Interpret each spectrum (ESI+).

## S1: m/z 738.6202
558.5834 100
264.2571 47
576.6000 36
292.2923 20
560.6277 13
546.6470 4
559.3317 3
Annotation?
Ion formula probably C44H84NO7+. A better scan would help confirm this. Elutes at 58.4 min.

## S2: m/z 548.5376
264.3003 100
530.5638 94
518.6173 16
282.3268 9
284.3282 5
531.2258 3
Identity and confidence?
Composition C36H70NO2+; not identified further. A better scan would help confirm this. Some main peaks are unassigned, so the spectrum may be mixed. Elutes at 58.4 min.

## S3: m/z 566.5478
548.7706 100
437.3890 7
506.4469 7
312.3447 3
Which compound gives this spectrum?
Ion formula probably C36H72NO3+. Elutes at 58.5 min.

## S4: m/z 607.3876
495.2647 100 C30H40O4P+
551.3275 42 C34H48O4P+
439.2024 13 C26H32O4P+
95.0854 9 C7H11+
109.1009 5 C8H13+
607.3851 5 C38H56O4P+ (precursor)
97.1010 5 C7H13+
266.2552 4
135.1165 3
Annotation?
Likely formula C38H55O4P ([M+H]+, ion C38H56O4P+). Confidence 0.81. Elutes at 58.5 min.
Candidates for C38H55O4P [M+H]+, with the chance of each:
15% CC(C)(C)c1ccc(OP(=O)(Oc2ccc(C(C)(C)C)cc2C(C)(C)C)Oc2ccc(C(C)(C)C)cc2C(C)(C)C)cc1 (in silico)
6% (2-tert-butylphenyl) bis(2,4-ditert-butylphenyl) phosphate, CC(C)(C)c1ccc(OP(=O)(Oc2ccccc2C(C)(C)C)Oc2ccc(C(C)(C)C)cc2C(C)(C)C)c(C(C)(C)C)c1
79% not listed

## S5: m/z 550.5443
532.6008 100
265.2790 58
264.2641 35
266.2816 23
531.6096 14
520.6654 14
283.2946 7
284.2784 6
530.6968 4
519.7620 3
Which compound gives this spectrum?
Ion formula probably C36H70NO2+. The selected precursor is its M+2 isotope peak. Elutes at 58.5 min.

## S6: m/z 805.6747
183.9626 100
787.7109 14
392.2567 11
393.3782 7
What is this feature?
Ion formula probably C45H94N2O7P+. A better scan would help confirm this. Elutes at 58.6 min.

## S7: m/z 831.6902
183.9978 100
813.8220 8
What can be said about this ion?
Ion formula probably C47H96N2O7P+. A better scan would help confirm this. Some main peaks are unassigned, so the spectrum may be mixed. Elutes at 58.6 min.

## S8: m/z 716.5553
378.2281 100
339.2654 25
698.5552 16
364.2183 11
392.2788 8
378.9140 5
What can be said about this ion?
Composition C40H79NO7P+; not identified further. A better scan would help confirm this. Elutes at 58.7 min.

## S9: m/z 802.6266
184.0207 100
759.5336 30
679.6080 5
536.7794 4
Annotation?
Ion formula probably C45H89NO8P+. A better scan would help confirm this. Elutes at 58.7 min.

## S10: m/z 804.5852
392.2672 100
413.3002 41 C20H46O6P+
786.6010 22
183.9712 6
Annotation?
Ion formula probably C47H83NO7P+. Confidence 0.72. Elutes at 58.7 min.

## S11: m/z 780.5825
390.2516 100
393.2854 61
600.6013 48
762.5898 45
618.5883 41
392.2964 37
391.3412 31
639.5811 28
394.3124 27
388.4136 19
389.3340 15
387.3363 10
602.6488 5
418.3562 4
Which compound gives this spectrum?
Ion formula probably C45H83NO7P+. A better scan would help confirm this. Elutes at 58.7 min.

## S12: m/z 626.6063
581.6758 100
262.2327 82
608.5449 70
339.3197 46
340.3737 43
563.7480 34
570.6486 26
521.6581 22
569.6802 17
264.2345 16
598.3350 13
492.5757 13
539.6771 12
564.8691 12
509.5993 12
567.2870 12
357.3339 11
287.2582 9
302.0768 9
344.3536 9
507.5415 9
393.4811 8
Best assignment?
Ion formula probably C39H80NO4+. A better scan would help confirm this. Elutes at 58.7 min.

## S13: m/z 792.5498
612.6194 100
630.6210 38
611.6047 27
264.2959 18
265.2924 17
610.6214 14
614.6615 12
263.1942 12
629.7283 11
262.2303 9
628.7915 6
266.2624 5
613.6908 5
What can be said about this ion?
Composition C45H79NO8P+; not identified further. A better scan would help confirm this. Some main peaks are unassigned, so the spectrum may be mixed. Elutes at 58.8 min.

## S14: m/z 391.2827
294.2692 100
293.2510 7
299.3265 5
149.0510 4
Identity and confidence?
Ion formula probably C24H39O4+. A better scan would help confirm this. Some main peaks are unassigned, so the spectrum may be mixed. Elutes at 58.8 min.

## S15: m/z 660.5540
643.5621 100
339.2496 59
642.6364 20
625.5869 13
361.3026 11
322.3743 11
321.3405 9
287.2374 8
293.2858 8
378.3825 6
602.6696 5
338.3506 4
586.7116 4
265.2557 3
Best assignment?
Ion formula probably C41H74NO5+. Elutes at 58.8 min.

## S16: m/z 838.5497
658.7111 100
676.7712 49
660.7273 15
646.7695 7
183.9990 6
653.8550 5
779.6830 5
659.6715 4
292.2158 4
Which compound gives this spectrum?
Ion formula probably C46H79NO10P+. The selected precursor is its M+2 isotope peak. Elutes at 58.9 min.

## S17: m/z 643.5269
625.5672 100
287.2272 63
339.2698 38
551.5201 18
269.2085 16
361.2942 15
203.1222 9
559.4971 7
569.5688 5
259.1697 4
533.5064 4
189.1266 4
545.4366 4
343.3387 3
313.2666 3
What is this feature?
Composition C41H71O5+; not identified further. A better scan would help confirm this. Some main peaks are unassigned, so the spectrum may be mixed. Elutes at 59.0 min.

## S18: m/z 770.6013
711.5286 100 C39H77NaO7P+
565.5543 37 C37H73O3+
770.6024 27 C42H86NNaO7P+ (precursor)
146.9815 24 C2H5NaO4P+
587.5361 12
Identity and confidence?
Ion formula probably C42H86NNaO7P+. Likely class: Glycerophospholipids. Confidence 0.81. Elutes at 59.1 min.

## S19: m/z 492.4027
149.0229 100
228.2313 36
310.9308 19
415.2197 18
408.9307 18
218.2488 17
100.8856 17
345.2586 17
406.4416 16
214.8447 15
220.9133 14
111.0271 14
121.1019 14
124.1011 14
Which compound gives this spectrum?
Ion formula probably C30H54NO4+. Elutes at 59.1 min.

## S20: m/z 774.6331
184.0433 100
731.4915 66
185.0240 10
756.4844 7
334.1911 6
633.4812 6 C35H70O7P+
732.5585 5
728.7935 5
414.1484 5
186.0719 5
509.1147 4
730.5687 3
Identity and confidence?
Ion formula probably C44H89NO7P+. Confidence 0.69. Elutes at 59.1 min.

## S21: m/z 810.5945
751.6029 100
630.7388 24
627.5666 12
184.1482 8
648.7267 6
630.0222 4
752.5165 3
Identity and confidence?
Ion formula probably C46H85NO8P+. A better scan would help confirm this. Elutes at 59.2 min.

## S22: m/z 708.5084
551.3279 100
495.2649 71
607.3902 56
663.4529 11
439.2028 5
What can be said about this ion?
Mass differences fit C2H7N to 663.4529. Tentative formulas, best first: C44H71NO4P+ (score 0.14, explains 100%). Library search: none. Elutes at 59.2 min.

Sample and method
Source: Mus musculus
Instrument: LTQ Orbitrap Velos
Study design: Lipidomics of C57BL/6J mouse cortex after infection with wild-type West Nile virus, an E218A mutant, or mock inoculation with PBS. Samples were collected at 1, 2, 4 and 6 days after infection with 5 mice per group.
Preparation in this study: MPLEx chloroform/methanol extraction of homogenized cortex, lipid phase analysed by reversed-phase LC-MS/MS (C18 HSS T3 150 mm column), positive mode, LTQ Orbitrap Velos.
Run details: material: brain cortex; extract: MPLEx chloroform/methanol, lipid phase; method: LC-MS/MS lipidomics, positive mode, C18 150 mm; strain: C57BL/6J; treatment: West Nile virus E218A mutant; time: 4 days
Data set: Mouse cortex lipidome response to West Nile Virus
